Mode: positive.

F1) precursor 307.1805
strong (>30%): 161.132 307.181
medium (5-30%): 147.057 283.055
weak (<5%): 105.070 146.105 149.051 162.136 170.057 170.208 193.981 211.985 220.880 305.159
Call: Ion formula C20H23N2O+; adduct and structure open. Class: Diazanaphthalenes. A better scan would help confirm this. Elutes at 8.3 min.
Peaks:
105.070 C8H9+
161.132 C12H17+
307.181 precursor

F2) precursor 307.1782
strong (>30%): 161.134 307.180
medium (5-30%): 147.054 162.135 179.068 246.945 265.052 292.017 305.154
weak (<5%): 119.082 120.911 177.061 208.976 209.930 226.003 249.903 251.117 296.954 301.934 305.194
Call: Tentative composition C20H23N2O+. Elutes at 8.3 min.

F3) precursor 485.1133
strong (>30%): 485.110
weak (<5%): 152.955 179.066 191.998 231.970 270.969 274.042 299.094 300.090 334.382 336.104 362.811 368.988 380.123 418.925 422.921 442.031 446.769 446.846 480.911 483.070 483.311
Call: Tentative composition C23H21F3N2NaO3S+. This ion alone may not settle the call. Elutes at 9.2 min.

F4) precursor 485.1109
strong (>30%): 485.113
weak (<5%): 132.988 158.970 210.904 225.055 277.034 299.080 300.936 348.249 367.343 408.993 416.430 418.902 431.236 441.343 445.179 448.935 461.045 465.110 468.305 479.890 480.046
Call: Tentative composition C23H21F3N2NaO3S+. This ion alone may not settle the call. Elutes at 9.2 min.

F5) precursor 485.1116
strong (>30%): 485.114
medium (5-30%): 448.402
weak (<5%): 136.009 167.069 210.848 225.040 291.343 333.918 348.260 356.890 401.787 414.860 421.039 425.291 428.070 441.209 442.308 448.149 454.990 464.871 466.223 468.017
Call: Tentative composition C23H21F3N2NaO3S+. This ion alone may not settle the call. Elutes at 9.2 min.

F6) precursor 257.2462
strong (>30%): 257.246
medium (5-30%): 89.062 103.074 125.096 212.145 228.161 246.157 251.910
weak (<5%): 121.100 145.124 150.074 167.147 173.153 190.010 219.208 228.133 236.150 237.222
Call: Ion formula C16H33O2+; adduct and structure open. A better scan would help confirm this. Elutes at 10.1 min.

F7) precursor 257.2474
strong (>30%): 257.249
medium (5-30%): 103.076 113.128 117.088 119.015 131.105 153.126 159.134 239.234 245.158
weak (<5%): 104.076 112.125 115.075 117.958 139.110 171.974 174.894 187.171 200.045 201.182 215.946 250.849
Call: C16H33O2+; most likely C16H32O2 as [M+H]+. No structure assigned. Elutes at 10.1 min.

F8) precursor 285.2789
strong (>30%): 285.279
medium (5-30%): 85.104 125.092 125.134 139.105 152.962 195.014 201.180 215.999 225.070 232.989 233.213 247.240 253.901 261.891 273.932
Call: Ion formula C18H37O2+; adduct and structure open. A better scan would help confirm this. Elutes at 11.1 min.

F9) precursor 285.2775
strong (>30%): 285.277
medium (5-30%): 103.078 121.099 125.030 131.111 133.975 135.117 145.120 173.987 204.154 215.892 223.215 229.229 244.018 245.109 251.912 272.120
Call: Tentative composition C18H37O2+. A better scan would help confirm this. Elutes at 11.1 min.

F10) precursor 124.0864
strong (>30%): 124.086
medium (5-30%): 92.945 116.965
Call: Tentative composition C6H10N3+. A better scan would help confirm this. Elutes at 11.3 min.

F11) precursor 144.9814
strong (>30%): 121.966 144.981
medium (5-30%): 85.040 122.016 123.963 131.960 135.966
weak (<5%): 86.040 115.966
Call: Reads as inorganic or metal-containing ion. Elutes at 11.4 min.

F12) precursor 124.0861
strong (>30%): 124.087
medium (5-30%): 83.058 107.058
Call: Ion formula C6H10N3+; adduct and structure open. A better scan would help confirm this. Elutes at 11.4 min.

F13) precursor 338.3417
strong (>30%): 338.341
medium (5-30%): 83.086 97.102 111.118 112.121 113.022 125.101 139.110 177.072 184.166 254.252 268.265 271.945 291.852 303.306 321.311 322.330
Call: A weak lead: FA 22:1 amide, C22H43NO, [M+H]+. Elutes at 11.4 min.

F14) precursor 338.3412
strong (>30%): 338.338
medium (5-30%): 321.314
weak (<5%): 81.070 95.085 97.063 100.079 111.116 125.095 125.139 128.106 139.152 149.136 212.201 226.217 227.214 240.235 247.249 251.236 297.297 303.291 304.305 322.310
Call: A weak lead: FA 22:1 amide, C22H43NO, [M+H]+. Elutes at 11.4 min.
Peaks:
81.070 C6H9+
95.085 C7H11+
97.063 C6H9O+
111.116 C8H15+
125.095 C8H13O+
128.106 C7H14NO+
212.201 C13H26NO+
226.217 C14H28NO+
251.236 C17H31O+ loss of C5H13N
321.314 C22H41O+ loss of NH3
322.310 C21H40NO+ loss of CH4
338.338 precursor

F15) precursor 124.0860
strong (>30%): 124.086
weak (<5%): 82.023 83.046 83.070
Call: Ion formula C6H10N3+; adduct and structure open. A better scan would help confirm this. Elutes at 11.4 min.

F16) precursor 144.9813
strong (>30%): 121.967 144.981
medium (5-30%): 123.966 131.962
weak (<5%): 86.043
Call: Reads as inorganic or metal-containing ion. Elutes at 11.4 min.

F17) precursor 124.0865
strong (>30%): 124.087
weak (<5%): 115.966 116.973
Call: Tentative composition C6H10N3+. A better scan would help confirm this. Elutes at 11.5 min.

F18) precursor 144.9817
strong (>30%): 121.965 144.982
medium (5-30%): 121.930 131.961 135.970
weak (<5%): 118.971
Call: Tentative composition C5H2N2NaS+. A better scan would help confirm this. Much of the strong signal is not assigned to this ion. Elutes at 11.6 min.

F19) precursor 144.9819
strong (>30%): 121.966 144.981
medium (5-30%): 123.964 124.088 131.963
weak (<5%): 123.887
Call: Reads as inorganic or metal-containing ion. Elutes at 11.6 min.

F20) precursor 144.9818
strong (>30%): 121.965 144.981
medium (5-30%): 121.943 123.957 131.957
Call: Reads as inorganic or metal-containing ion. Elutes at 11.7 min.

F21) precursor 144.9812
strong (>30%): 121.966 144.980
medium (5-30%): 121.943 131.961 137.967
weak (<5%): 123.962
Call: Reads as inorganic or metal-containing ion. Elutes at 11.7 min.

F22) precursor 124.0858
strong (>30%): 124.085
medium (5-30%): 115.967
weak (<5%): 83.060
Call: Tentative composition C6H10N3+. A better scan would help confirm this. Elutes at 11.7 min.

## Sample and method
Sample origin: Citrus sinensis
Instrument: maXis 4G
Study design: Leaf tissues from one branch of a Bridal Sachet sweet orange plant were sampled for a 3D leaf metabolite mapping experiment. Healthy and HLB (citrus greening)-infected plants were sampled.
Run details: material: leaf; extract: ethanol (100%)
Dataset: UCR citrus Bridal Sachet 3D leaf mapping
Tags: citrus, orange, HLB, greening, leaf
